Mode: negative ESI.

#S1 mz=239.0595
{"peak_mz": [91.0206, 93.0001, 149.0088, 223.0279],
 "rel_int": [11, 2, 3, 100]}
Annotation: Tentative formulas, best first: C11H12ClN2O2-, score 0.67. Top candidate: [M-H]- of C11H13ClN2O2. RT = 1 s

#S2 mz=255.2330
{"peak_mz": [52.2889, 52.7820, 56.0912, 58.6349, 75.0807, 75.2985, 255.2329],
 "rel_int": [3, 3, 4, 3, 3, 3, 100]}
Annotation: Ion formula C16H31O2-; adduct and structure open. This scan alone may not settle the call. RT = 1 s

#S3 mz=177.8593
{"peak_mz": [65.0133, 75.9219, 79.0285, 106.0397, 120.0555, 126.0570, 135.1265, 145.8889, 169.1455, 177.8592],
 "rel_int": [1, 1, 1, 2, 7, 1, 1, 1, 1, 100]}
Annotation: Not annotated. RT = 10 s

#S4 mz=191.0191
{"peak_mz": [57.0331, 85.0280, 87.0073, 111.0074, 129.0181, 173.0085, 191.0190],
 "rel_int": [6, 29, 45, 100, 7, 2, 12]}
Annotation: Ion formula C6H7O7-; adduct and structure open. This scan alone may not settle the call. RT = 11 s

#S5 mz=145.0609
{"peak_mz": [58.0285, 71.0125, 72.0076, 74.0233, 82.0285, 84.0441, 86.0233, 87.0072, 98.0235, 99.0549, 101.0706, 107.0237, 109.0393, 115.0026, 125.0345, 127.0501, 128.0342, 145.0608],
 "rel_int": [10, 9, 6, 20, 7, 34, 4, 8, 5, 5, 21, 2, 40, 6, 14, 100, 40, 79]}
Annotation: Precursor loses NH3 to 128.0342, H2O to 127.0501, 2 H2O to 109.0393, CO2 to 101.0706. RT = 11 s

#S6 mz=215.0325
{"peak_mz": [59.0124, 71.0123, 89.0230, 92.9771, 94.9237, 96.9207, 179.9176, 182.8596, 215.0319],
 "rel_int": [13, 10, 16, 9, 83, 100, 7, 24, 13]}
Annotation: Reads as inorganic or metal-containing ion. Confidence 0.80. RT = 11 s

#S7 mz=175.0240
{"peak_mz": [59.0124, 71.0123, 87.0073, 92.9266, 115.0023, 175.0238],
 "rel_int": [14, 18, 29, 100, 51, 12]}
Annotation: Ion formula C6H7O6-; adduct and structure open. This scan alone may not settle the call. RT = 12 s

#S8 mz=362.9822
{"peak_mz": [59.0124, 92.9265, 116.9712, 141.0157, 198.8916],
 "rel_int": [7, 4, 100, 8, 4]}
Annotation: Likely salt cluster ion: C8H12O8ClNa4-. Confidence 0.97. RT = 14 s

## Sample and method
Organism: Homo sapiens
MS platform: Thermo Scientific Q Exactive Orbitrap
Study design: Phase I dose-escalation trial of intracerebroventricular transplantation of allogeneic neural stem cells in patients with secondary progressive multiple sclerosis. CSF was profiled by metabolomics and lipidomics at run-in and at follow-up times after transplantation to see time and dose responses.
Method: lipidomics negative mode
Treatment: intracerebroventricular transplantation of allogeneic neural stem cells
Time: 1 month after transplantation
Material: cerebrospinal fluid
Clinical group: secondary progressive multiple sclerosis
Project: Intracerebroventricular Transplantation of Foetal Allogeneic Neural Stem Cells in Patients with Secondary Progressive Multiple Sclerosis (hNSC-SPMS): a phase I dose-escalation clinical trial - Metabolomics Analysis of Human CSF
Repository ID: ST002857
